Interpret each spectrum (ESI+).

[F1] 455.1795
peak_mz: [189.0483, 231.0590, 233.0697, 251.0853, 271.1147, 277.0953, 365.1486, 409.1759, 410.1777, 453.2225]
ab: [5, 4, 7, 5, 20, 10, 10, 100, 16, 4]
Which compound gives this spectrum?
Ranked ion formulas (unconfirmed): C19H27N4O9+ 0.09. Neutral losses: CH2O2 to 409.1759. Retention 2.4 min.

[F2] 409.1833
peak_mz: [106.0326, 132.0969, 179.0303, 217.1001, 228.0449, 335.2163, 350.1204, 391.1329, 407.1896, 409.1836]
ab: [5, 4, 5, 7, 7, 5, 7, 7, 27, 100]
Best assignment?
No annotation. Retention 2.5 min.

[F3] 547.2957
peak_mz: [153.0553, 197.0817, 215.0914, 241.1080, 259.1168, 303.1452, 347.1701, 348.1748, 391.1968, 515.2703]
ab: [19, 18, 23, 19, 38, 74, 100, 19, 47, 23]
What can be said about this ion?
Ranked ion formulas (unconfirmed): C30H43O9+ 0.08. Neutral losses: CH4O to 515.2703. Retention 2.5 min.

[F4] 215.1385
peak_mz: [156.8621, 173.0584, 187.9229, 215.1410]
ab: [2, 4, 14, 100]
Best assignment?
Ion formula probably C10H19N2O3+. A better scan would help confirm this. Retention 2.5 min.

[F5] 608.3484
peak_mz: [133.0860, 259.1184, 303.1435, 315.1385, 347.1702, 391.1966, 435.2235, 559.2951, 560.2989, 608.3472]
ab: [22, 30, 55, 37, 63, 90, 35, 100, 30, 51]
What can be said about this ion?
Unknown. Retention 2.6 min.

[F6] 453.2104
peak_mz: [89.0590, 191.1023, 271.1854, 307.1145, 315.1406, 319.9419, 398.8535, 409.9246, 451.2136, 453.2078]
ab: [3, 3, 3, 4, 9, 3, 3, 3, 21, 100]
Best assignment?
Ion formula probably C18H38KO10+. Another ion of the same compound would help confirm this. Retention 2.6 min.

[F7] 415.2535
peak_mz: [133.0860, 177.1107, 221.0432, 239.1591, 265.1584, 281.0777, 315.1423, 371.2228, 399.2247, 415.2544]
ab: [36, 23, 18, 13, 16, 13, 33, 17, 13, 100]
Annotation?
Ion formula C18H39O10+; adduct and structure open. A better scan would help confirm this. Retention 2.6 min.

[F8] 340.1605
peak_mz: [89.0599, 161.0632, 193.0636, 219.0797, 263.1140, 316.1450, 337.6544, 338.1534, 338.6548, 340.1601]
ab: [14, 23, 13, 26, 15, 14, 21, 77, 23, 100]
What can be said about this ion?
By mass alone: 89.0599 C4H9O2+. Often a marker: 89.0599 (polyethylene glycol unit); isomers are possible. Retention 2.7 min.

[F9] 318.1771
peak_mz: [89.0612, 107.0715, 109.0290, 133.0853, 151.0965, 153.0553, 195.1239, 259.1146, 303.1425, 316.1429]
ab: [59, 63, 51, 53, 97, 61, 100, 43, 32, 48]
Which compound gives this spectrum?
By mass alone: 89.0612 C4H9O2+. Often a marker: 89.0612 (polyethylene glycol unit); isomers are possible. Retention 2.7 min.

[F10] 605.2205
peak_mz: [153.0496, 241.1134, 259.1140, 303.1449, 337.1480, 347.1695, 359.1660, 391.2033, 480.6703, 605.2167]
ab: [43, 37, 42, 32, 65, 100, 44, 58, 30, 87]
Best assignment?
Ion formula probably C28H38NaO13+. A better scan would help confirm this. (p = 0.68). Retention 2.8 min.
Ranked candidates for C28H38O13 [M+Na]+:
Lyoniresinol 9'-glucoside, COc1cc(C2c3c(cc(OC)c(O)c3OC)CC(CO)C2COC2OC(CO)C(O)C(O)C2O)cc(OC)c1O (0.16)
5,5'-Dimethoxylariciresinol 4-O-glucoside, COc1cc(CC2COC(c3cc(OC)c(OC4OC(CO)C(O)C(O)C4O)c(OC)c3)C2CO)cc(OC)c1O (0.04)
Lyoniresinol 9-glucoside, COc1cc(C2c3c(cc(OC)c(O)c3OC)CC(COC3OC(CO)C(O)C(O)C3O)C2CO)cc(OC)c1O (0.03)
something else (0.77)

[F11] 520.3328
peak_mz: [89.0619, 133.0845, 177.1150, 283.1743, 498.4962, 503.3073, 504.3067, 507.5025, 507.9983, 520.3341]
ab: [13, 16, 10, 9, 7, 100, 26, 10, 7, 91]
assignment: [null, "C6H13O3+", null, "C12H27O7+", null, "C22H47O12+", "C21H46NO12+", null, null, "precursor"]
What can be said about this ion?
Ion formula probably C22H50NO12+. A better scan would help confirm this. (p = 0.73). Retention 2.8 min.

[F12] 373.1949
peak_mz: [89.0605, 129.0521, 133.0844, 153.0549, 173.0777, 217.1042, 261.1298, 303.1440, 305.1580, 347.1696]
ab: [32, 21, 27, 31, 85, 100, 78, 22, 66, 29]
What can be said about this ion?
By mass alone: 89.0605 C4H9O2+. Often a marker: 89.0605 (polyethylene glycol unit); isomers are possible. Retention 2.8 min.

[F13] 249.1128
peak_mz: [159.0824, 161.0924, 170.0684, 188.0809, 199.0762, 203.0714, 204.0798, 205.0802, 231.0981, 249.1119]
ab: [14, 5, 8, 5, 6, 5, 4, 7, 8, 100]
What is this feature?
Ion formula C14H17O4+; adduct and structure open. Retention 2.9 min.

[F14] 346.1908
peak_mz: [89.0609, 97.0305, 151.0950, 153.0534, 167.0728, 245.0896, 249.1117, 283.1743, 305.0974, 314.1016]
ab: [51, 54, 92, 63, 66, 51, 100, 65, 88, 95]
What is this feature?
By mass alone: 89.0609 C4H9O2+. Often a marker: 89.0609 (polyethylene glycol unit); isomers are possible. Retention 2.9 min.

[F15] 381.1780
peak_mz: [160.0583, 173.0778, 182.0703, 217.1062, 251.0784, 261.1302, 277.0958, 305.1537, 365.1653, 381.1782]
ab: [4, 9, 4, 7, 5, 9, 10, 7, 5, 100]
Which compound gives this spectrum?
Not annotated. Retention 2.9 min.

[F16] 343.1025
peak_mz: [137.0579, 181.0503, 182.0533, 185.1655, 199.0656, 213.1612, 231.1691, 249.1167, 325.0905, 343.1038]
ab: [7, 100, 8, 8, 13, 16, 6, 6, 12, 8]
assignment: [null, "C9H9O4+", null, null, null, null, null, null, "C15H17O8+", "precursor"]
Identity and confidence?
Likely formula C15H18O9 ([M+H]+, ion C15H19O9+). A better scan would help confirm this. (p = 0.74). Retention 2.9 min.

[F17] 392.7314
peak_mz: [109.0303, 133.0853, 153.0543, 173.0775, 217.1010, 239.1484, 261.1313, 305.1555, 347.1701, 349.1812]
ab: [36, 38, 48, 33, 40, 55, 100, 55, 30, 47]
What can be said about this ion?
Unassigned. Retention 2.9 min.

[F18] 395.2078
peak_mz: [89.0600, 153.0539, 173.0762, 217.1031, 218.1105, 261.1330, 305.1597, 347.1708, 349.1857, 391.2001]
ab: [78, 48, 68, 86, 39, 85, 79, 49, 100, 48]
assignment: ["C4H9O2+", null, null, null, null, null, null, null, null, null]
Identity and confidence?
Ion formula probably C19H32NaO7+. Another ion of the same compound would help confirm this. (p = 0.53). Retention 2.9 min.

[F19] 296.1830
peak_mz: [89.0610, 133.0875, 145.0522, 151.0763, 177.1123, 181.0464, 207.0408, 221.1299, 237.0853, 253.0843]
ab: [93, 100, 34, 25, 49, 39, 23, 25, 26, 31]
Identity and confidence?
Ion formula probably C16H26NO4+. A better scan would help confirm this. Much of the strong signal is not assigned to this ion. Retention 3.0 min.

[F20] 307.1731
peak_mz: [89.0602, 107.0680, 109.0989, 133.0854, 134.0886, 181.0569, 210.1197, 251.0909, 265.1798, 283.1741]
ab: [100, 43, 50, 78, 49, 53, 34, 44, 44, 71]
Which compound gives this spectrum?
By mass alone: 89.0602 C4H9O2+. Often a marker: 89.0602 (polyethylene glycol unit); isomers are possible. Retention 3.0 min.

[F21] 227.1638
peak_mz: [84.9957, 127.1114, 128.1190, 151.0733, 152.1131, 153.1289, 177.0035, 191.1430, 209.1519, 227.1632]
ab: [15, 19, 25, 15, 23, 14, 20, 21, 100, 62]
assignment: [null, "C8H15O+", null, null, null, "C10H17O+", null, "C13H19O+", "C13H21O2+", "precursor"]
Annotation?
Ion formula probably C13H23O3+. (p = 0.55). Retention 3.0 min.

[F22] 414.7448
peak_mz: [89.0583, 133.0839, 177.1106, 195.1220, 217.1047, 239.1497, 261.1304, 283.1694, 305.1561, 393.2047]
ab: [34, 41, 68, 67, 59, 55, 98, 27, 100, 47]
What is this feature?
By mass alone: 89.0583 C4H9O2+. Often a marker: 89.0583 (polyethylene glycol unit); isomers are possible. Retention 3.0 min.

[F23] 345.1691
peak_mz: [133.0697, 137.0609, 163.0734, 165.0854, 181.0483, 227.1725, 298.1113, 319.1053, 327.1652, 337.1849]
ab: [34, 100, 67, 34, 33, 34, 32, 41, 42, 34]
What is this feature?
Ion formula probably C20H25O5+. Much of the strong signal is not assigned to this ion. Retention 3.0 min.

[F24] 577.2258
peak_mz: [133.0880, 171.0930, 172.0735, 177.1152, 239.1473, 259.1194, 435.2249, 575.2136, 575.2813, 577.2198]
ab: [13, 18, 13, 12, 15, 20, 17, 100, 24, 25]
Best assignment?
Ion formula probably C27H38NaO12+. Another ion of the same compound would help confirm this. Retention 3.1 min.

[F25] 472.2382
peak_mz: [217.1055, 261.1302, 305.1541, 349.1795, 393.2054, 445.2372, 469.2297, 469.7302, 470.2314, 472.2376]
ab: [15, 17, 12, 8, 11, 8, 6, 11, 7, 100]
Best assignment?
Not annotated. Retention 3.1 min.

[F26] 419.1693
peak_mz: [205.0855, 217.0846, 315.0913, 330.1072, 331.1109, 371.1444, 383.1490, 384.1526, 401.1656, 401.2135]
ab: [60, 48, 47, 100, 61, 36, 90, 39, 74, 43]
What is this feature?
Tentatively syringaresinol, COc1cc(C2OCC3C(c4cc(OC)c(O)c(OC)c4)OCC23)cc(OC)c1O or a related isomer (C22H26O8, [M+H]+). Much of the strong signal is not assigned to this ion. Retention 3.1 min.

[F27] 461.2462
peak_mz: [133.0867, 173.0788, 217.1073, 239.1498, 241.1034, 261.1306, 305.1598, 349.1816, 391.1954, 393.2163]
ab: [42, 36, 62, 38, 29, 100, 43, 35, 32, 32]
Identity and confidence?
Ranked ion formulas (unconfirmed): C25H37N2O4S+ 0.10. Retention 3.1 min.

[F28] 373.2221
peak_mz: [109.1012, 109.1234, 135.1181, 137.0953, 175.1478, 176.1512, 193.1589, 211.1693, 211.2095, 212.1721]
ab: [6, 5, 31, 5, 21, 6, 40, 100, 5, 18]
assignment: ["C8H13+", null, "C10H15+", "C9H13O+", "C13H19+", null, "C13H21O+", "C13H23O2+", null, null]
What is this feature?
Tentatively CC1=C(CCC(C)OC2OC(CO)C(O)C(O)C2O)C(C)(C)CC(=O)C1 or a related isomer (C19H32O7, [M+H]+). Class: Fatty Acyls. (p = 0.53). Retention 3.1 min.
Ranked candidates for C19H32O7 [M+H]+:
CC1=C(CCC(C)OC2OC(CO)C(O)C(O)C2O)C(C)(C)CC(=O)C1 (0.53)
something else (0.47)

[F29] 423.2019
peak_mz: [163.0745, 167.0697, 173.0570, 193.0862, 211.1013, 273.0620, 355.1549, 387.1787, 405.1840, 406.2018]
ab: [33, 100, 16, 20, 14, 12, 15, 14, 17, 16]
assignment: ["C10H11O2+", "C9H11O3+", null, "C11H13O3+", null, "C11H13O8+", "C21H23O5+", "C22H27O6+", null, null]
What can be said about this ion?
Ion formula probably C22H31O8+. (p = 0.66). Retention 3.1 min.
Ranked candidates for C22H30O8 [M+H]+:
5,5'-Dimethoxysecoisolariciresinol, COc1cc(CC(CO)C(CO)Cc2cc(OC)c(O)c(OC)c2)cc(OC)c1O (0.38)
1,4-bis(3,4,5-trimethoxyphenyl)butane-1,4-diol, COc1cc(C(O)CCC(O)c2cc(OC)c(OC)c(OC)c2)cc(OC)c1OC (0.04)
something else (0.58)

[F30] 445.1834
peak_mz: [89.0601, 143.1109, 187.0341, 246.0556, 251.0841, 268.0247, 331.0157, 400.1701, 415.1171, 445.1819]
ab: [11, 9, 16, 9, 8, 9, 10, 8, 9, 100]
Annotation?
Ion formula C22H30NaO8+; adduct and structure open. Another ion of the same compound would help confirm this. Retention 3.2 min.

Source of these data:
Sample origin: Homo sapiens
Mass spectrometer: maXis
Preparation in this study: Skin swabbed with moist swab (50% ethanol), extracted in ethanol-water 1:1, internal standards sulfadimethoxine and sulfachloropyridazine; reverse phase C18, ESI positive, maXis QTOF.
Extract: ethanol-water 1:1
Method: C18 reverse phase, ESI positive, maXis
Material: facial skin swab
Clinical group: healthy
Study: Shiseido skin samples
